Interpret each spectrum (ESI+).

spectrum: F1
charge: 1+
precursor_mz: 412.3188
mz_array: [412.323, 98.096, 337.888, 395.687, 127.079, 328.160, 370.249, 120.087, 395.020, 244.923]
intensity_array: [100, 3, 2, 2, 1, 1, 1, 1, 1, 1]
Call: Composition C27H42NO2+; not identified further. This scan alone may not settle the call. Elutes at 1.7 min.

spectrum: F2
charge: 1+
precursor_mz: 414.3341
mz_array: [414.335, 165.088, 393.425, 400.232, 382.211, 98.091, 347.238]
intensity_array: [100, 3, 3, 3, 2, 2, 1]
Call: Tentative composition C27H44NO2+. This scan alone may not settle the call. Elutes at 1.6 min.

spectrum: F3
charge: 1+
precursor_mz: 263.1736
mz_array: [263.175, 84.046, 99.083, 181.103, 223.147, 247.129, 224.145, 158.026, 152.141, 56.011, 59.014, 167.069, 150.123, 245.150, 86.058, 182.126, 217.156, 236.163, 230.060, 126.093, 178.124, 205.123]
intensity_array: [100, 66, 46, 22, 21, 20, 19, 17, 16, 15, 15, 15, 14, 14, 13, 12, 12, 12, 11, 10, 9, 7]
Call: Losses from the precursor: HCN to 236.163. By mass alone: 86.058 C4H8NO+, 59.014 C2H3O2+, 56.011 C2H2NO+. Elutes at 1.6 min.

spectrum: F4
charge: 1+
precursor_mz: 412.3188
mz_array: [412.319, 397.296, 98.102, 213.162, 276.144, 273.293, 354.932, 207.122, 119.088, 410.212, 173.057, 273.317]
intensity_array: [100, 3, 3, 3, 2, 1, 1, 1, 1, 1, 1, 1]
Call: Tentative composition C27H42NO2+. Elutes at 1.6 min.

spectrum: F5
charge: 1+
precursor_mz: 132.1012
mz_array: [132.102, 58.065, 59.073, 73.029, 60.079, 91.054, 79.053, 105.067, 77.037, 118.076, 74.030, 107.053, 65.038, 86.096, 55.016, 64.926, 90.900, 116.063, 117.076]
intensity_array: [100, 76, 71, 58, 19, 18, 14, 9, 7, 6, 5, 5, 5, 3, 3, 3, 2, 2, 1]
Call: Ion C6H14NO2+, likely [M+H]+ of C6H13NO2; structure open. Elutes at 1.6 min.
Peaks:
- m/z 58.065 C3H8N+ (loss of C3H6O2)
- m/z 60.079 C3H10N+ (loss of C3H4O2)
- m/z 65.038 C5H5+ (loss of CH9NO2)
- m/z 73.029 C3H5O2+ (loss of C3H9N)
- m/z 79.053 C6H7+ (loss of 2 H2O + NH3)
- m/z 86.096 C5H12N+ (loss of CH2O2)
- m/z 132.102 C6H14NO2+ (precursor)
Chance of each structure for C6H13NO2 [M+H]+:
- Beta-alanine betaine, C[N+](C)(C)CCC(=O)[O-] (0.54)
- something else (0.46)

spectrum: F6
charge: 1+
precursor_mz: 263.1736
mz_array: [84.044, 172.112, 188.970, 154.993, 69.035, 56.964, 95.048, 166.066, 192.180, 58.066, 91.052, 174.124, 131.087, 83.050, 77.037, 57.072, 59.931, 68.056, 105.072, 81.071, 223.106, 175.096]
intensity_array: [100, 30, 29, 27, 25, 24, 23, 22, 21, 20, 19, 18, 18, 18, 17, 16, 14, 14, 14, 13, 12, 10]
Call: Tentative composition C15H23N2O2+. Some main peaks are unassigned, so the spectrum may be mixed. Elutes at 1.6 min.

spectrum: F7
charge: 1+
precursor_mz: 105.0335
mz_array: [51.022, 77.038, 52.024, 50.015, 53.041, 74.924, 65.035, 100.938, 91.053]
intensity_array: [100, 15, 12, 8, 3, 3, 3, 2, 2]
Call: Tentative composition C7H5O+. Elutes at 1.6 min.
Peaks:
- m/z 51.022 C4H3+ (loss of C3H2O)
- m/z 77.038 C6H5+ (loss of CO)
Chance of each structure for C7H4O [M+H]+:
- bicyclo[4.1.0]hepta-1,3,5-trien-7-one, O=c1c2ccccc12 (0.15)
- C#CC=CC#CC=O (in silico) (0.06)
- bicyclo[2.2.0]hexa-1(4),2,5-triene-2-carbaldehyde, O=Cc1cc2ccc1=2 (0.03)
- something else (0.76)

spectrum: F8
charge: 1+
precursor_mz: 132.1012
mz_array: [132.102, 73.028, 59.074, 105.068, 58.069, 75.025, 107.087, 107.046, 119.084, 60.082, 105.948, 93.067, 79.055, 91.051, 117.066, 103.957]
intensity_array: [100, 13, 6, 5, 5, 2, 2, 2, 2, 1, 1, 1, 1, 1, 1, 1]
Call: Composition C6H14NO2+; not identified further. This scan alone may not settle the call. Elutes at 1.6 min.

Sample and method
Species: Antarctic bacteria
MS platform: Agilent QTOF
Run details: treatment: sodium nitroprusside (SNP)
Dataset: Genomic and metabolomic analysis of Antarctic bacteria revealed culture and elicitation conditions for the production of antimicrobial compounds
